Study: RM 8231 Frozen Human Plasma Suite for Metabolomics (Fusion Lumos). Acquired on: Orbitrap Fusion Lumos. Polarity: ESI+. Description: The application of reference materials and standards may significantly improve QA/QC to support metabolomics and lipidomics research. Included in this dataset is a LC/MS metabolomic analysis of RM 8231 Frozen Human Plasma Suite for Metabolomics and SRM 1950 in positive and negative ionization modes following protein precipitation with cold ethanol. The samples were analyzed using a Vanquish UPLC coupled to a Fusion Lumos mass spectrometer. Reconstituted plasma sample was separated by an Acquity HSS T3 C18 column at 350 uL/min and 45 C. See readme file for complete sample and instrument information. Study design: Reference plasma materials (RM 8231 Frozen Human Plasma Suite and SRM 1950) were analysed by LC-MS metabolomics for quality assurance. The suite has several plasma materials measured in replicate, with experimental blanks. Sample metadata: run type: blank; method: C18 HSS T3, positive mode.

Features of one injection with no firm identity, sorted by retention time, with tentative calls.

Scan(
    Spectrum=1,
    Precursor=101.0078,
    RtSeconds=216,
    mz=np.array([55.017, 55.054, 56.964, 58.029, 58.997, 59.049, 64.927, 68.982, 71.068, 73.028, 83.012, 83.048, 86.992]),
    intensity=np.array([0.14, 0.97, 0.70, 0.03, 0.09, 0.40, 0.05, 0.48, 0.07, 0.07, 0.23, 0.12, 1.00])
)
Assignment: Neutral losses: CH4O to 68.982. No formula scored well. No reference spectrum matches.

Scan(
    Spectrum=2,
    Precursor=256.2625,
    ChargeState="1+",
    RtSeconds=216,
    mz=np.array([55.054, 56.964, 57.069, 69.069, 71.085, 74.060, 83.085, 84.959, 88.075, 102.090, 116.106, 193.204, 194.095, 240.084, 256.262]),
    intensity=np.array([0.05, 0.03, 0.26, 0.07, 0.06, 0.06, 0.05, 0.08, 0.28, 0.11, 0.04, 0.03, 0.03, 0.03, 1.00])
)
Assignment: Fragment formulas: 88.075 C4H10NO+, 57.069 C4H9+. [M+H]+ of C16H33NO; probably Palmitamide, CCCCCCCCCCCCCCCC(N)=O or a near isomer. Class: Fatty Acyls.
Structure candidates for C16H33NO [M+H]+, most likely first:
- 45% Palmitamide, CCCCCCCCCCCCCCCC(N)=O
- 55% other

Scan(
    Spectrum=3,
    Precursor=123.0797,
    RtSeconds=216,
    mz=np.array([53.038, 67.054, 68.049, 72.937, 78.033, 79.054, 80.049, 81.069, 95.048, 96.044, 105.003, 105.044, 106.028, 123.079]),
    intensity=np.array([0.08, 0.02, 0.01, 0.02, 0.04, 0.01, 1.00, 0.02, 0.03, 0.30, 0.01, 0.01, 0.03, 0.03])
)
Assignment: Tentative composition C8H11O+. This scan alone may not settle the call. Much of the strong signal is not assigned to this ion.

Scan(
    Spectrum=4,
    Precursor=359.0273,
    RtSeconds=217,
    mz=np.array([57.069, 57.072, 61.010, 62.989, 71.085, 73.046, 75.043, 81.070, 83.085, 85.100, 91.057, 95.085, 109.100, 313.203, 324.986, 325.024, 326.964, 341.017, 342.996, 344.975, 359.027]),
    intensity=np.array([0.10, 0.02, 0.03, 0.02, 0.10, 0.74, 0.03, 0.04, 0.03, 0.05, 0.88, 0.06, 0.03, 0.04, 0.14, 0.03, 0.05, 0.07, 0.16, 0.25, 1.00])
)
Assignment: Fragments with one fitting formula: 95.085 C7H11+, 85.100 C6H13+, 71.085 C5H11+, 57.069 C4H9+. No formula scored well. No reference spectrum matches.

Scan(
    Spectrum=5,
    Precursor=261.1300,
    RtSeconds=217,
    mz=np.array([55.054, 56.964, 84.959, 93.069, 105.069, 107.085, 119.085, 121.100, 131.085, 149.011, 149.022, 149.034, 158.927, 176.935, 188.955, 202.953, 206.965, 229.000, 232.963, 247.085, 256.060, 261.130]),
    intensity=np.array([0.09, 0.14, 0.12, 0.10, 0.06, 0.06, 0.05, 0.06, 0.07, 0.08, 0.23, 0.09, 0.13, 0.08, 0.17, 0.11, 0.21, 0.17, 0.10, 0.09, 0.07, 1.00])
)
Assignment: Fragments with one fitting formula: 131.085 C10H11+, 121.100 C9H13+, 119.085 C9H11+, 107.085 C8H11+, 105.069 C8H9+, 93.069 C7H9+, 55.054 C4H7+. No formula scored well. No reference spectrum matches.

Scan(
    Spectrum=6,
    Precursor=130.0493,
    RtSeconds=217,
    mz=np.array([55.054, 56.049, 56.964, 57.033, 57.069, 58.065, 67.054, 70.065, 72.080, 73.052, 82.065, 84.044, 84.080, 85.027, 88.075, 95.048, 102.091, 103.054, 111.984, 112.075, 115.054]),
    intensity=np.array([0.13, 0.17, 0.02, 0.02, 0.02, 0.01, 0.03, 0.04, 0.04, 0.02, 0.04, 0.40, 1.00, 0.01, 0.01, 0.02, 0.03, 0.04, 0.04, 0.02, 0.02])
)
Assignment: Neutral losses: CH2O2 to 84.044, C2H2O3 to 56.049. Fragments: 84.044 C4H6NO+, 56.049 C3H6N+, 55.054 C4H7+. C5H8NO3+; most likely C5H7NO3 as [M+H]+. No structure assigned. Much of the strong signal is not assigned to this ion.

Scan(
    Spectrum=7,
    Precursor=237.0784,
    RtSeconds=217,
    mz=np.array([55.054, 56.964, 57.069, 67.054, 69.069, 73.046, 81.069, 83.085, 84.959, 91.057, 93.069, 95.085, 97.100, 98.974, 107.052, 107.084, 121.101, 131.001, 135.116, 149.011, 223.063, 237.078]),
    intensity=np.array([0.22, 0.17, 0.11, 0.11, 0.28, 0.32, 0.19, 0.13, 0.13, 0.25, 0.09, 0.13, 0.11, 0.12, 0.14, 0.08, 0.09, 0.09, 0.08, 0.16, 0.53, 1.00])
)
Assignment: Likely siloxane background ion.

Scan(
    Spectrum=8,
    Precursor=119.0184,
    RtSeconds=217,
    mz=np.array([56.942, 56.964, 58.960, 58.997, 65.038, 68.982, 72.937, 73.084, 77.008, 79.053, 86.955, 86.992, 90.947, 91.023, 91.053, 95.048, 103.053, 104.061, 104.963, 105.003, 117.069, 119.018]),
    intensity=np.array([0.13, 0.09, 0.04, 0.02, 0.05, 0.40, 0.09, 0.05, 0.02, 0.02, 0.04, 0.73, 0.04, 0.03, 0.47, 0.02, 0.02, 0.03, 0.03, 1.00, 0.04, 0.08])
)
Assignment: Likely magnesium adduct ion: MgC2H7O4+.

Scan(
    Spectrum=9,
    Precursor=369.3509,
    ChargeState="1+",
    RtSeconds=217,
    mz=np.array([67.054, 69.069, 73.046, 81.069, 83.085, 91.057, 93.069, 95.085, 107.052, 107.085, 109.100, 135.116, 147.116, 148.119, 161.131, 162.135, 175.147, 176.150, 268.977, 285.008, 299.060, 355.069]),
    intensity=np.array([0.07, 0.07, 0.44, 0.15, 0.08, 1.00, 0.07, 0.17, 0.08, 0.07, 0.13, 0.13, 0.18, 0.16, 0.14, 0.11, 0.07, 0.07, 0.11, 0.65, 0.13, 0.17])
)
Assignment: The ion is C27H45+. This scan alone may not settle the call. Much of the strong signal is not assigned to this ion.

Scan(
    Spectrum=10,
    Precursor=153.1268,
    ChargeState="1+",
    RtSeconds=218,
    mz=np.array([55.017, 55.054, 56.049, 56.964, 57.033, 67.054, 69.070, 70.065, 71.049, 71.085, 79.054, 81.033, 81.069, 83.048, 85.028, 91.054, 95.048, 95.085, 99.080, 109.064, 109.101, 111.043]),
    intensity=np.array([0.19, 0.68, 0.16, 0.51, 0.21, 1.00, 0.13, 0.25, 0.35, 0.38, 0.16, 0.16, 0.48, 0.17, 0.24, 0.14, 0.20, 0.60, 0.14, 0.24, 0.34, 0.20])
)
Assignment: Fragments with one fitting formula: 109.101 C8H13+, 109.064 C7H9O+, 95.085 C7H11+, 81.069 C6H9+, 71.085 C5H11+, 71.049 C4H7O+, 67.054 C5H7+, 55.054 C4H7+. No formula scored well. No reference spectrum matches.

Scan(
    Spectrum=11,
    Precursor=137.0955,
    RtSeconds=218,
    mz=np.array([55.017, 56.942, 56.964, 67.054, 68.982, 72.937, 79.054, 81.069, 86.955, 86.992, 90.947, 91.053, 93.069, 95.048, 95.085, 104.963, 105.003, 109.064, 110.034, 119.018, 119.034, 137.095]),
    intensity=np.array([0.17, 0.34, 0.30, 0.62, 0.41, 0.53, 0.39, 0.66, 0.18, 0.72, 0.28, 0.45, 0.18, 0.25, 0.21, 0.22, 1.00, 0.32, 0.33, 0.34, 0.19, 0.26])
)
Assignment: Neutral losses: C2H4 to 109.064, C2H2O to 95.085, C3H6 to 95.048, C2H6O to 91.053. Tentative composition C9H13O+.

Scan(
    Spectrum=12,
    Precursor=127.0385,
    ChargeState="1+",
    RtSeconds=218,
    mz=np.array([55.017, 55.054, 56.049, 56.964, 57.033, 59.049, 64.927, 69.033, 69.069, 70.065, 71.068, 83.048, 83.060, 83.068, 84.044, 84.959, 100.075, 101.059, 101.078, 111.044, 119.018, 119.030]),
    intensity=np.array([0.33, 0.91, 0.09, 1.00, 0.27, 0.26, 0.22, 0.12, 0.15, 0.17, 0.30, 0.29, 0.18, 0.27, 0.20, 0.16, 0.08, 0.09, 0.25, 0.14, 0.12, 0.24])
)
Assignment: Neutral losses: CO2 to 83.048. Fragments with one fitting formula: 83.048 C5H7O+, 69.033 C4H5O+, 57.033 C3H5O+, 55.054 C4H7+, 55.017 C3H3O+. No formula scored well. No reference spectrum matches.

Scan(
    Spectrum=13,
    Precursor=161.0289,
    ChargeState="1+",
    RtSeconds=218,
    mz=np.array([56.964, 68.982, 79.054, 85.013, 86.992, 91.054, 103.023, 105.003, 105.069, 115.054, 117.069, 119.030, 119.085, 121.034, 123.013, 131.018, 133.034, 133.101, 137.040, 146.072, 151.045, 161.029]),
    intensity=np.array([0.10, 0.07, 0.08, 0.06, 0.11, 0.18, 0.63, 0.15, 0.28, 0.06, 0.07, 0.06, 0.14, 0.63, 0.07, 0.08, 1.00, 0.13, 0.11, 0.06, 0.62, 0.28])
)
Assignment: Neutral losses: CO to 133.034. Fragments with one fitting formula: 115.054 C9H7+. No formula scored well. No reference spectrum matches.

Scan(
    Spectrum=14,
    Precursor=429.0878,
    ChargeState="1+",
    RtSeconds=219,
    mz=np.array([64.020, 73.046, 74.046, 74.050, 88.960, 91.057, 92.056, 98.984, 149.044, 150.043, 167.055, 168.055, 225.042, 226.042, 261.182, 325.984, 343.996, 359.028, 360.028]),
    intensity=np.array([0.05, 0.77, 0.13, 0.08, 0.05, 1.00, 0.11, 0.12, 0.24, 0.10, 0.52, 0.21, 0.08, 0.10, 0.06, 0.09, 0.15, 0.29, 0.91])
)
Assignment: Likely siloxane background ion. This scan alone may not settle the call.

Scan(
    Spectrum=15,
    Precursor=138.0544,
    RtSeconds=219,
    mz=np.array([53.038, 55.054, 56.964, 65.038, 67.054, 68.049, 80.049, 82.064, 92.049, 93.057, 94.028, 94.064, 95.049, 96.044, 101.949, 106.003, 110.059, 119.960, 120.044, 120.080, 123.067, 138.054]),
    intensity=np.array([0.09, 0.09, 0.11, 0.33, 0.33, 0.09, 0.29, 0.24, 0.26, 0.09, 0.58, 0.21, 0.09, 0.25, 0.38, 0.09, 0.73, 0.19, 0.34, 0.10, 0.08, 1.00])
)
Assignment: Neutral losses: H2O to 120.044, CO to 110.059, C2H2O to 96.044, CH2O2 to 92.049. Fragments: 120.044 C7H6NO+, 110.059 C6H8NO+, 94.028 C5H4NO+. Tentatively 1-(2-hydroxyethyl)pyrrole-2-carboxylic acid, O=C(O)c1cccn1CCO or a related isomer (C7H9NO3, [M+H-H2O]+).
Structure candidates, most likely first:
- 27% 1-(2-hydroxyethyl)pyrrole-2-carboxylic acid, O=C(O)c1cccn1CCO as [M+H-H2O]+
- 3% 4,5-dihydro-1H-pyrano[3,4-b]pyrrol-7-one, O=C1OCCc2cc[nH]c21 as [M+H]+
- 70% other
